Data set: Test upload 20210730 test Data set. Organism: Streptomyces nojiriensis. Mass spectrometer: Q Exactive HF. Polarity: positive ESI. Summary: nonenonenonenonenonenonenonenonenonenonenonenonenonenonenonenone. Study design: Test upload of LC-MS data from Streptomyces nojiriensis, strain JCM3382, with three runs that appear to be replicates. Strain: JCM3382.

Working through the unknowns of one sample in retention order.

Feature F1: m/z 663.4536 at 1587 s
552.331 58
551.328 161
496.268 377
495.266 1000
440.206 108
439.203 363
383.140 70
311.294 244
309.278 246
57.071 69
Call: [M+H]+ of C42H63O4P, probably Tris(2,4-di-tert-butylphenyl)phosphate, CC(C)(C)c1ccc(OP(=O)(Oc2ccc(C(C)(C)C)cc2C(C)(C)C)Oc2ccc(C(C)(C)C)cc2C(C)(C)C)c(C(C)(C)C)c1.

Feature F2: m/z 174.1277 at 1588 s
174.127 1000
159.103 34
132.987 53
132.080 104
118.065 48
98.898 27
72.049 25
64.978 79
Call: Tentatively 2,2,4-Trimethyl-1,2-dihydroquinoline, CC1=CC(C)(C)Nc2ccccc21 (C12H15N, [M+H]+).

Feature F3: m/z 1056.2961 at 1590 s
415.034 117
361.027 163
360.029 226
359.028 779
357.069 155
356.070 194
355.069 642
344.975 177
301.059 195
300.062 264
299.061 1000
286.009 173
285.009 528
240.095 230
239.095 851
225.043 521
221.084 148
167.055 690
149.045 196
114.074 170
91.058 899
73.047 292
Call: Likely siloxane background ion.

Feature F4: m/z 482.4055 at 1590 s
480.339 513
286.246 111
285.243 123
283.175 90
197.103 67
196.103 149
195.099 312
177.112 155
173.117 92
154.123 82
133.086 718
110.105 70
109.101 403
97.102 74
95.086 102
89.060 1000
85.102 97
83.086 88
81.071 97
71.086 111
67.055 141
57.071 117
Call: Ion formula probably C25H56NO7+. The call may need more than this one scan.
Peak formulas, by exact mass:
57.071 C4H9+
67.055 C5H7+
71.086 C5H11+
81.071 C6H9+
83.086 C6H11+
85.102 C6H13+
95.086 C7H11+
97.102 C7H13+
109.101 C8H13+
154.123 C9H16NO+
173.117 C9H17O3+
283.175 C12H27O7+
Ranked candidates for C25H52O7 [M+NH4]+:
CCCCCCCCCCCCCOCCOCCOCCOCCOCCOCCO 27%
something else 73%

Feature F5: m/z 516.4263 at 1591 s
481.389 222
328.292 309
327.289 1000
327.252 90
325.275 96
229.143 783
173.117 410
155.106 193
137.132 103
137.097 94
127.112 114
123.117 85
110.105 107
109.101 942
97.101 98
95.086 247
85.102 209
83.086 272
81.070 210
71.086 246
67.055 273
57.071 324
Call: Ion formula C29H58NO6+; adduct and structure open. Class: Glycerolipids.
Peak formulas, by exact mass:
57.071 C4H9+
67.055 C5H7+
71.086 C5H11+
81.070 C6H9+
83.086 C6H11+
85.102 C6H13+
95.086 C7H11+
97.101 C7H13+
109.101 C8H13+
123.117 C9H15+
127.112 C8H15O+
137.097 C9H13O+
137.132 C10H17+
155.106 C9H15O2+
173.117 C9H17O3+
325.275 C20H37O3+
481.389 C29H53O5+

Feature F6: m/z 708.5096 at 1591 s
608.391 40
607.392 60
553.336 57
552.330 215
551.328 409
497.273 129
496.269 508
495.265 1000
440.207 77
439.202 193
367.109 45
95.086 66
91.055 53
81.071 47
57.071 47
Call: Fragments with one fitting formula: 95.086 C7H11+, 91.055 C7H7+.

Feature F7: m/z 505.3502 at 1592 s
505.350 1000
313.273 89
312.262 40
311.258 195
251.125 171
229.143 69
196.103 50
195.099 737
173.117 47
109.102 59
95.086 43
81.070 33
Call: C28H50NaO6+; most likely C28H50O6 as [M+Na]+. No structure assigned.
Peak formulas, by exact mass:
81.070 C6H9+
95.086 C7H11+
109.102 C8H13+
173.117 C9H17O3+
195.099 C9H16NaO3+
251.125 C12H20NaO4+
505.350 C28H50NaO6+ (precursor)

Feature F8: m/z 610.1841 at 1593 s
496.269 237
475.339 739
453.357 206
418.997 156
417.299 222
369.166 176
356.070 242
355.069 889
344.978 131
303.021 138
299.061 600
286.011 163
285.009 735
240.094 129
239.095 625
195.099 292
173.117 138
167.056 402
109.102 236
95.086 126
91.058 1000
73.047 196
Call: Likely siloxane background ion.

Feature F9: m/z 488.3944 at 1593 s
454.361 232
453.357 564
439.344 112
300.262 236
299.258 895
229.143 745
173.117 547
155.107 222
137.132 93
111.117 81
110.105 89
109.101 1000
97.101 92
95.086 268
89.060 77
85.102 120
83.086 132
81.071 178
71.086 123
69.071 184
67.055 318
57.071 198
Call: Ion formula probably C27H54NO6+.
Peak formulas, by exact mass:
57.071 C4H9+
67.055 C5H7+
69.071 C5H9+
71.086 C5H11+
81.071 C6H9+
83.086 C6H11+
85.102 C6H13+
95.086 C7H11+
97.101 C7H13+
109.101 C8H13+
111.117 C8H15+
137.132 C10H17+
155.107 C9H15O2+
173.117 C9H17O3+
229.143 C12H21O4+
299.258 C18H35O3+
439.344 C26H47O5+
453.357 C27H49O5+

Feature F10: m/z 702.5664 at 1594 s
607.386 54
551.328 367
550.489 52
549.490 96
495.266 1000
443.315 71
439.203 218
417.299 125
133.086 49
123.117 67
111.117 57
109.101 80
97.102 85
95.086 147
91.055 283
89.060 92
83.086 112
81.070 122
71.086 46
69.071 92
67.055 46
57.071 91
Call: Ion formula probably C43H76NO6+. This scan alone may not settle the call. Much of the strong signal is not assigned to this ion.

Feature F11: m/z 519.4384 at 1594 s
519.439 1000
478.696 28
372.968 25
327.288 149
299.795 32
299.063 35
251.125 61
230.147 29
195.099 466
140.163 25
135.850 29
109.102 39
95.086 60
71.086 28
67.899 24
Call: Fragments with one fitting formula: 109.102 C8H13+, 95.086 C7H11+.

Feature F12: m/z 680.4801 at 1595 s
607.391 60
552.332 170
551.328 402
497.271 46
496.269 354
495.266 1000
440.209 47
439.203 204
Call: Tentatively Tris(2,4-di-tert-butylphenyl)phosphate, CC(C)(C)c1ccc(OP(=O)(Oc2ccc(C(C)(C)C)cc2C(C)(C)C)Oc2ccc(C(C)(C)C)cc2C(C)(C)C)c(C(C)(C)C)c1 or a related isomer (C42H63O4P, [M+NH4]+).
Peak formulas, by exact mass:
439.203 C26H32O4P+
495.266 C30H40O4P+
551.328 C34H48O4P+
607.391 C38H56O4P+
Ranked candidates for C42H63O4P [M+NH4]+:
Tris(2,4-di-tert-butylphenyl)phosphate, CC(C)(C)c1ccc(OP(=O)(Oc2ccc(C(C)(C)C)cc2C(C)(C)C)Oc2ccc(C(C)(C)C)cc2C(C)(C)C)c(C(C)(C)C)c1 43%
tris(3,5-ditert-butylphenyl) phosphate, CC(C)(C)c1cc(OP(=O)(Oc2cc(C(C)(C)C)cc(C(C)(C)C)c2)Oc2cc(C(C)(C)C)cc(C(C)(C)C)c2)cc(C(C)(C)C)c1 5%
something else 52%

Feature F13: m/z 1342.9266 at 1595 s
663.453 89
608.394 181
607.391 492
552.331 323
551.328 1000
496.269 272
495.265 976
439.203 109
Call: Ion formula C84H130NO8P2+; adduct and structure open. Another ion of the same compound would help confirm this. Much of the strong signal is not assigned to this ion.

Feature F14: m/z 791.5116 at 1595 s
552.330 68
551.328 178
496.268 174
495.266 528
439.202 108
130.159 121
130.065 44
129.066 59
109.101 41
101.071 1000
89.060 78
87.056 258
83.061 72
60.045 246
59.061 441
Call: Fragments with one fitting formula: 130.159 C8H20N+, 129.066 C5H9N2O2+, 101.071 C4H9N2O+, 89.060 C4H9O2+, 87.056 C3H7N2O+, 83.061 C4H7N2+.

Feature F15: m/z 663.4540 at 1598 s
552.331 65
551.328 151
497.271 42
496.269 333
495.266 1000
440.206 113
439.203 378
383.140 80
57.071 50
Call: [M+H]+ of C42H63O4P, probably Tris(2,4-di-tert-butylphenyl)phosphate, CC(C)(C)c1ccc(OP(=O)(Oc2ccc(C(C)(C)C)cc2C(C)(C)C)Oc2ccc(C(C)(C)C)cc2C(C)(C)C)c(C(C)(C)C)c1. Class: Organic phosphoric acids and derivatives.
Peak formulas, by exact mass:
57.071 C4H9+ (*C(C)(C)C)
383.140 C22H24O4P+
495.266 C30H40O4P+
551.328 C34H48O4P+
Ranked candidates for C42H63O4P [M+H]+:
Tris(2,4-di-tert-butylphenyl)phosphate, CC(C)(C)c1ccc(OP(=O)(Oc2ccc(C(C)(C)C)cc2C(C)(C)C)Oc2ccc(C(C)(C)C)cc2C(C)(C)C)c(C(C)(C)C)c1 83%
something else 17%

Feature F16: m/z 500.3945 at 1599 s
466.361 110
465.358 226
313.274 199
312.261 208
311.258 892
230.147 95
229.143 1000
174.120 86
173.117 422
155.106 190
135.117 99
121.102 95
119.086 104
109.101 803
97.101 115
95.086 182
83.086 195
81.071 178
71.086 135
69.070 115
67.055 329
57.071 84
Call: C28H54NO6+; most likely C28H50O6 as [M+NH4]+. No structure assigned. Class: Glycerolipids.
Peak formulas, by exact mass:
57.071 C4H9+
67.055 C5H7+
69.070 C5H9+
71.086 C5H11+
81.071 C6H9+
83.086 C6H11+
95.086 C7H11+
97.101 C7H13+
109.101 C8H13+
119.086 C9H11+
121.102 C9H13+
135.117 C10H15+
155.106 C9H15O2+
173.117 C9H17O3+
229.143 C12H21O4+
313.274 C19H37O3+
465.358 C28H49O5+

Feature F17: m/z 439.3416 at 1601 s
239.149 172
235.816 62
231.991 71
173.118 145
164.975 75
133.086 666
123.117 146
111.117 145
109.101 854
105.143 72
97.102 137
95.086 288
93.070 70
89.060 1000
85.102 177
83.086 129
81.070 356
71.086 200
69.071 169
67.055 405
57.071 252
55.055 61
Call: Fragments with one fitting formula: 173.118 C9H17O3+, 133.086 C6H13O3+, 123.117 C9H15+, 111.117 C8H15+, 109.101 C8H13+, 97.102 C7H13+, 95.086 C7H11+, 93.070 C7H9+, 89.060 C4H9O2+, 85.102 C6H13+, 83.086 C6H11+, 81.070 C6H9+, 71.086 C5H11+.

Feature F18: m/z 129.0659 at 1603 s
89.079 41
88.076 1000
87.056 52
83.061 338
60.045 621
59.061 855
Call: Ion formula C5H9N2O2+; adduct and structure open.
Peak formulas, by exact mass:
59.061 C2H7N2+
60.045 C2H6NO+
83.061 C4H7N2+
87.056 C3H7N2O+

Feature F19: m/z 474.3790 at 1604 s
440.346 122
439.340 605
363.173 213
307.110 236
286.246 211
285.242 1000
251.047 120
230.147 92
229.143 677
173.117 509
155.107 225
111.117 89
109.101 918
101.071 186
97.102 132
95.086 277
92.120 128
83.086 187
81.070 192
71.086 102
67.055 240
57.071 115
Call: Ion formula probably C26H52NO6+.
Peak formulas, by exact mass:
57.071 C4H9+
67.055 C5H7+
71.086 C5H11+
81.070 C6H9+
83.086 C6H11+
95.086 C7H11+
97.102 C7H13+
109.101 C8H13+
111.117 C8H15+
155.107 C9H15O2+
173.117 C9H17O3+
229.143 C12H21O4+
285.242 C17H33O3+

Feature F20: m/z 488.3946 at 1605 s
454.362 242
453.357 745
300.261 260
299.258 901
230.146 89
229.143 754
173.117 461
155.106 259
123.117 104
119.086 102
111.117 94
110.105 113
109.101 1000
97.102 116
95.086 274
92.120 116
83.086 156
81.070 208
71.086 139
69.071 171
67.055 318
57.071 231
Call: Ion formula probably C27H54NO6+.
Peak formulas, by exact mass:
57.071 C4H9+
67.055 C5H7+
69.071 C5H9+
71.086 C5H11+
81.070 C6H9+
83.086 C6H11+
95.086 C7H11+
97.102 C7H13+
109.101 C8H13+
111.117 C8H15+
119.086 C9H11+
123.117 C9H15+
155.106 C9H15O2+
173.117 C9H17O3+
229.143 C12H21O4+
453.357 C27H49O5+

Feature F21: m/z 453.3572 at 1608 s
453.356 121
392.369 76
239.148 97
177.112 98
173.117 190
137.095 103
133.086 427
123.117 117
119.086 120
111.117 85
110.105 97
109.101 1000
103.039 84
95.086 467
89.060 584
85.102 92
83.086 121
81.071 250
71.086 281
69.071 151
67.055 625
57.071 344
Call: Fragments with one fitting formula: 173.117 C9H17O3+, 133.086 C6H13O3+, 123.117 C9H15+, 119.086 C9H11+, 111.117 C8H15+, 109.101 C8H13+, 103.039 C4H7O3+, 95.086 C7H11+, 89.060 C4H9O2+, 85.102 C6H13+.

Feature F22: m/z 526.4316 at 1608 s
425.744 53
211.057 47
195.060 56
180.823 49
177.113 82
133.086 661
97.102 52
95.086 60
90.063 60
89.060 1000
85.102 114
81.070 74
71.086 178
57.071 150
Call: Tentatively CCCCCCCCCCCCCOCCOCCOCCOCCOCCOCCOCCO or a related isomer (C27H56O8, [M+NH4]+). Class: Organooxygen compounds.
Peak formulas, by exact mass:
57.071 C4H9+
71.086 C5H11+
81.070 C6H9+
85.102 C6H13+
95.086 C7H11+
97.102 C7H13+
Ranked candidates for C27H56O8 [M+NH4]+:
CCCCCCCCCCCCCOCCOCCOCCOCCOCCOCCOCCO 40%
CC(C)CCCCCCCCCCOCCOCCOCCOCCOCCOCCOCCO 4%
something else 56%
